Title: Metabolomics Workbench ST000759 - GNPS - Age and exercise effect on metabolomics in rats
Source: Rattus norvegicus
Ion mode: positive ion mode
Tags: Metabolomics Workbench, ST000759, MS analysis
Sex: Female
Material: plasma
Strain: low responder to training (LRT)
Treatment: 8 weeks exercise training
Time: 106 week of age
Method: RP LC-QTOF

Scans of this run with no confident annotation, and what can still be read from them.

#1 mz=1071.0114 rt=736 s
575.504, 10% | 601.520, 3% [C39H69O4+]
603.536, 2% [C39H71O4+] | 629.551, 1%
685.614, 1% [C45H81O4+] | 687.631, 1% [C45H83O4+]
769.708, 2% [C51H93O4+] | 771.725, 5% [C51H95O4+]
773.739, 17% [C51H97O4+] | 797.737, 10% [C53H97O4+]
799.756, 1% | 1053.980, 3% [C69H129O6+ (loss of NH3)]
1071.008, 100% [C69H132NO6+ (precursor)]
ID: Ion formula probably C69H132NO6+.

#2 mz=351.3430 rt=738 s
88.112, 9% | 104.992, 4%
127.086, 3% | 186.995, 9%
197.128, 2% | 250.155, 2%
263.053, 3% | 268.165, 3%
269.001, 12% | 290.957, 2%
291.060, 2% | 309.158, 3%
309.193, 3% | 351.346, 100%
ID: Low-mass fragments fit 88.112 C5H14N+. No confident formula. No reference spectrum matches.

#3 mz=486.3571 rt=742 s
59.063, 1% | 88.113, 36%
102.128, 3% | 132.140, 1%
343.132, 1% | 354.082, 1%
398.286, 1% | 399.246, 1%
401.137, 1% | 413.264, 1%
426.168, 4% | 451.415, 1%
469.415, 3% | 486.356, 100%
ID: Low-mass fragments fit 102.128 C6H16N+, 88.113 C5H14N+. No confident formula. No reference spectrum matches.

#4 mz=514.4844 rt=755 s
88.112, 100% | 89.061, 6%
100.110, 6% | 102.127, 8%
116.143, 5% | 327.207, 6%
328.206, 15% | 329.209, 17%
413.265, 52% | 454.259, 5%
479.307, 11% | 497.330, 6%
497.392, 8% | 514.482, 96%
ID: Low-mass fragments fit 116.143 C7H18N+, 89.061 C4H9O2+, 88.112 C5H14N+. No confident formula. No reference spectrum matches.

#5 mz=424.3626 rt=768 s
88.113, 13% | 89.061, 10%
102.128, 5% | 133.085, 14%
149.025, 4% | 177.111, 3%
195.121, 2% | 239.149, 74% [C10H23O6+]
337.220, 8% | 339.154, 12%
363.989, 3% | 366.112, 5%
407.336, 36% [C22H47O6+ (loss of NH3)] | 424.364, 100% [C22H50NO6+ (precursor)]
ID: [M+NH4]+ of C22H46O6; a weak lead is Laureth-5, CCCCCCCCCCCCOCCOCCOCCOCCOCCO or something close to it. This scan alone may not settle the call. Confidence 0.61.
Structure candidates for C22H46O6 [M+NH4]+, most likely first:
  Laureth-5, CCCCCCCCCCCCOCCOCCOCCOCCOCCO 61%
  CCCCCCCCCCC(C)OCCOCCOCCOCCOCCO 3%
  something else 36%

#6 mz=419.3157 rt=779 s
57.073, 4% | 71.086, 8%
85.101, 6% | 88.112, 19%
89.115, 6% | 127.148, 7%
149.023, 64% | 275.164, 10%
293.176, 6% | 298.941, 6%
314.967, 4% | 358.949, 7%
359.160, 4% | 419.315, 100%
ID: Low-mass fragments fit 127.148 C9H19+, 88.112 C5H14N+, 85.101 C6H13+, 71.086 C5H11+. No confident formula. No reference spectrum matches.

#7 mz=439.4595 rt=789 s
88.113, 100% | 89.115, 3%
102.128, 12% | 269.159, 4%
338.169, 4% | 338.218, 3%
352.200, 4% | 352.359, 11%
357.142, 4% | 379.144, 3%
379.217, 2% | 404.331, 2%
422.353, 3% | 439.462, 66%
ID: Low-mass fragments fit 102.128 C6H16N+, 88.113 C5H14N+. No confident formula. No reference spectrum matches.

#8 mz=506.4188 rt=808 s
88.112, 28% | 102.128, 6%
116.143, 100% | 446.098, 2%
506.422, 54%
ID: Low-mass fragments fit 116.143 C7H18N+, 102.128 C6H16N+, 88.112 C5H14N+. Candidate ion formulas, none certain: C31H56NO4+, score 0.24. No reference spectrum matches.

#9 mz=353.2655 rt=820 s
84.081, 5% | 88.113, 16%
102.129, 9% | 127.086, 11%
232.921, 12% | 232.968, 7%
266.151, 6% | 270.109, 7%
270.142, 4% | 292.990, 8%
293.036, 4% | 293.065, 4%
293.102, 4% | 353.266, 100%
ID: Low-mass fragments fit 102.129 C6H16N+, 88.113 C5H14N+, 84.081 C5H10N+. Possible markers: 84.081 (lysine or pipecolate immonium). No confident formula. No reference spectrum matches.

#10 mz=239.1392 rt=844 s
84.081, 6% [C5H10N+] | 88.112, 6% [C5H14N+]
89.116, 4% | 102.128, 17% [C6H16N+]
105.034, 8% [C7H5O+] | 127.051, 5% [C5H7N2O2+]
155.044, 6% [C6H7N2O3+ (loss of C6H12)] | 155.087, 3%
163.075, 15% [C10H11O2+ (loss of C2H8N2O)] | 170.080, 4% [C8H12NO3+ (loss of C4H7N)]
180.977, 4% | 197.094, 16%
197.139, 5% | 239.142, 100% [C12H19N2O3+ (precursor)]
ID: Ion formula probably C12H19N2O3+. This spectrum alone may not be enough to confirm it. Confidence 0.69.

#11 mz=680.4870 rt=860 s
439.204, 3% | 495.267, 18% [C30H40O4P+]
551.329, 20% [C34H48O4P+] | 607.393, 28% [C38H56O4P+ (loss of C4H11N)]
663.455, 100% [C42H64O4P+ (loss of NH3)] | 680.481, 35% [C42H67NO4P+ (precursor)]
ID: [M+NH4]+ of C42H63O4P; probably Tris(2,4-di-tert-butylphenyl)phosphate, CC(C)(C)c1ccc(OP(=O)(Oc2ccc(C(C)(C)C)cc2C(C)(C)C)Oc2ccc(C(C)(C)C)cc2C(C)(C)C)c(C(C)(C)C)c1 or a near isomer. Confidence 0.75.
Structure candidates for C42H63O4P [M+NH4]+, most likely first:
  Tris(2,4-di-tert-butylphenyl)phosphate, CC(C)(C)c1ccc(OP(=O)(Oc2ccc(C(C)(C)C)cc2C(C)(C)C)Oc2ccc(C(C)(C)C)cc2C(C)(C)C)c(C(C)(C)C)c1 36%
  something else 64%

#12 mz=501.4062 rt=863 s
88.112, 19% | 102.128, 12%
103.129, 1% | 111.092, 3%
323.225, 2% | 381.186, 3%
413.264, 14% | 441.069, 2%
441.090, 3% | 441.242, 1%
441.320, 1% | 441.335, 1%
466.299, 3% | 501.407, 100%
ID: Low-mass fragments fit 111.092 C6H11N2+, 102.128 C6H16N+, 88.112 C5H14N+. No confident formula. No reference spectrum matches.

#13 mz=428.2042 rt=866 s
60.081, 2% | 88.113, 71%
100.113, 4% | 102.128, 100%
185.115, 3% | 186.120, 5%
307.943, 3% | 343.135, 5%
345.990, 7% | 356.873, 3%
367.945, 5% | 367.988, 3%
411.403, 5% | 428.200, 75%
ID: Low-mass fragments fit 102.128 C6H16N+, 88.113 C5H14N+. No confident formula. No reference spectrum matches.

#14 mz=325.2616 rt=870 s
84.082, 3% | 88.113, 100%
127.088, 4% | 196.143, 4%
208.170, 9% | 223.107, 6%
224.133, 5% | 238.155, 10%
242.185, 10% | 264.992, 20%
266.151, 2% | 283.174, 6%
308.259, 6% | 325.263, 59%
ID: Low-mass fragments fit 88.113 C5H14N+. Candidate ion formulas, none certain: C17H33N4O2+, score 0.17. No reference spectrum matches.

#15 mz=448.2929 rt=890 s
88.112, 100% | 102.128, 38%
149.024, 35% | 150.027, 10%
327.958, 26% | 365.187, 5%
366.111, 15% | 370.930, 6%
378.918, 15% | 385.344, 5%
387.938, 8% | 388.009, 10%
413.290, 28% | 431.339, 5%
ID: Low-mass fragments fit 102.128 C6H16N+, 88.112 C5H14N+. No confident formula. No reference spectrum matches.

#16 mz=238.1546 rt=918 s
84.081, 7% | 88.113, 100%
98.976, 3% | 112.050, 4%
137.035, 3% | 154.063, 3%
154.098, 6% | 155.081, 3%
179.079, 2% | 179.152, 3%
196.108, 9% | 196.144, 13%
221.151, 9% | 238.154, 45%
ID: Neutral losses: C2H2O to 196.144. Low-mass fragments fit 88.113 C5H14N+, 84.081 C5H10N+. Candidate ion formulas, none certain: C12H20N3O2+, score 0.17. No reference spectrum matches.

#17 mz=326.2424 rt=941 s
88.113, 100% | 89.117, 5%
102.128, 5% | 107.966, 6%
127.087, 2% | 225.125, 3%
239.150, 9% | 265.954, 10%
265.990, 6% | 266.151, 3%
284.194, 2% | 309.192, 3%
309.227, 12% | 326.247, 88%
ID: Low-mass fragments fit 102.128 C6H16N+, 88.113 C5H14N+. No confident formula. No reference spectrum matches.

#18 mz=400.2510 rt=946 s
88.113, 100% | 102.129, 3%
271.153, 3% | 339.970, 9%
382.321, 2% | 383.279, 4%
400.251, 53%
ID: Low-mass fragments fit 88.113 C5H14N+. Candidate ion formulas, none certain: C24H34NO4+, score 0.53. Top candidate: [M+H]+ of C24H33NO4. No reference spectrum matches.

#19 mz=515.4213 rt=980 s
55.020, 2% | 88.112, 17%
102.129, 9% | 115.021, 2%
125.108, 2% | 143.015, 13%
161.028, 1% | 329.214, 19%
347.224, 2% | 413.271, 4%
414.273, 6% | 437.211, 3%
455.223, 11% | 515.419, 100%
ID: Low-mass fragments fit 125.108 C7H13N2+, 102.129 C6H16N+, 88.112 C5H14N+. No confident formula. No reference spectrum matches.

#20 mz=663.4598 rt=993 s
88.113, 2% | 102.128, 4%
319.168, 1% | 383.139, 2% [C22H24O4P+]
439.200, 4% | 495.268, 24% [C30H40O4P+]
551.329, 23% [C34H48O4P+] | 562.402, 15%
576.418, 20% | 607.392, 28% [C38H56O4P+ (loss of C4H8)]
663.453, 100% [C42H64O4P+ (precursor)]
ID: [M+H]+ of C42H63O4P; probably Tris(2,4-di-tert-butylphenyl)phosphate, CC(C)(C)c1ccc(OP(=O)(Oc2ccc(C(C)(C)C)cc2C(C)(C)C)Oc2ccc(C(C)(C)C)cc2C(C)(C)C)c(C(C)(C)C)c1 or a near isomer. Confidence 0.72.
Structure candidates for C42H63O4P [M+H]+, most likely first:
  Tris(2,4-di-tert-butylphenyl)phosphate, CC(C)(C)c1ccc(OP(=O)(Oc2ccc(C(C)(C)C)cc2C(C)(C)C)Oc2ccc(C(C)(C)C)cc2C(C)(C)C)c(C(C)(C)C)c1 19%
  tris(3,5-ditert-butylphenyl) phosphate, CC(C)(C)c1cc(OP(=O)(Oc2cc(C(C)(C)C)cc(C(C)(C)C)c2)Oc2cc(C(C)(C)C)cc(C(C)(C)C)c2)cc(C(C)(C)C)c1 8%
  tris(2,5-ditert-butylphenyl) phosphate, CC(C)(C)c1ccc(C(C)(C)C)c(OP(=O)(Oc2cc(C(C)(C)C)ccc2C(C)(C)C)Oc2cc(C(C)(C)C)ccc2C(C)(C)C)c1 6%
  tris(3,4-ditert-butylphenyl) phosphate, CC(C)(C)c1ccc(OP(=O)(Oc2ccc(C(C)(C)C)c(C(C)(C)C)c2)Oc2ccc(C(C)(C)C)c(C(C)(C)C)c2)cc1C(C)(C)C 5%
  tris(2,3-ditert-butylphenyl) phosphate, CC(C)(C)c1cccc(OP(=O)(Oc2cccc(C(C)(C)C)c2C(C)(C)C)Oc2cccc(C(C)(C)C)c2C(C)(C)C)c1C(C)(C)C 4%
  something else 58%

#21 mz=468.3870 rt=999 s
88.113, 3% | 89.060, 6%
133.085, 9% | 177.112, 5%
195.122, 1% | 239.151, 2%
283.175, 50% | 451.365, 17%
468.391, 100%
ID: Low-mass fragments fit 89.060 C4H9O2+, 88.113 C5H14N+. No confident formula. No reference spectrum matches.

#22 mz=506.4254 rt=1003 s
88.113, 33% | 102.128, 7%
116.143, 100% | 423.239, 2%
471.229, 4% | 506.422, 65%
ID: Low-mass fragments fit 116.143 C7H18N+, 102.128 C6H16N+, 88.113 C5H14N+. Candidate ion formulas, none certain: C31H56NO4+, score 0.38. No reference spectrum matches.

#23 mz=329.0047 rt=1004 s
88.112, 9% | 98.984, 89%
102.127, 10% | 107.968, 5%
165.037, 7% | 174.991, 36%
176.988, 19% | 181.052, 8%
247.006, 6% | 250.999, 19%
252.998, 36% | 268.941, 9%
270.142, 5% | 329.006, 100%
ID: Low-mass fragments fit 102.127 C6H16N+, 88.112 C5H14N+. No confident formula. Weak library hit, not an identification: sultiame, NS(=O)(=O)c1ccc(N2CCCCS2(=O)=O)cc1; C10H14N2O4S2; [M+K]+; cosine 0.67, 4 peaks.

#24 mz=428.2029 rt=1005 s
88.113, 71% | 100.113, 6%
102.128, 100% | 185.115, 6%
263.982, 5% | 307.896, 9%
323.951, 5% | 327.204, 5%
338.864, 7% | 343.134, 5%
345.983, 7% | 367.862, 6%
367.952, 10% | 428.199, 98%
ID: Low-mass fragments fit 102.128 C6H16N+, 100.113 C6H14N+, 88.113 C5H14N+. Candidate ion formulas, none certain: C23H30N3O3S+, score 0.12. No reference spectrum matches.

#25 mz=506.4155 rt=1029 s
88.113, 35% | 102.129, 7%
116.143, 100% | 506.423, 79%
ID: Low-mass fragments fit 116.143 C7H18N+, 102.129 C6H16N+, 88.113 C5H14N+. No confident formula. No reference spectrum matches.

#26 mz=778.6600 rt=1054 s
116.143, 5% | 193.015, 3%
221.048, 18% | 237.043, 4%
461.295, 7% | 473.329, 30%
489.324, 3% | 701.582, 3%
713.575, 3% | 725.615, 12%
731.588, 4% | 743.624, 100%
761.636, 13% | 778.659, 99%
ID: Neutral losses: NH3 to 761.636, H2O + NH3 to 743.624. No confident formula. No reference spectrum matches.

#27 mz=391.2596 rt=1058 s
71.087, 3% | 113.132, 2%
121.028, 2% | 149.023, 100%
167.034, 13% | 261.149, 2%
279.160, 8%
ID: Candidate ion formulas, none certain: C22H35N2O4+, score 0.36. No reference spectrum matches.

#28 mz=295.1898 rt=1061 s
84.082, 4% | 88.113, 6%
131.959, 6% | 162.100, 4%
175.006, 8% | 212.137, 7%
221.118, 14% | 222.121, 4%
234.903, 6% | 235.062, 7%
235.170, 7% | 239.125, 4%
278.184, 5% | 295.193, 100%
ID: Low-mass fragments fit 88.113 C5H14N+, 84.082 C5H10N+. Possible markers: 84.082 (lysine or pipecolate immonium). No confident formula. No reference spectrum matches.

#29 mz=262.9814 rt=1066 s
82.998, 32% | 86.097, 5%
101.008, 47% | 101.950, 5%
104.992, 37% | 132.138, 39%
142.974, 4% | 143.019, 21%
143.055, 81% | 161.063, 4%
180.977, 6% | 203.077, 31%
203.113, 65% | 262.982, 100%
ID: No confident formula. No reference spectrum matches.
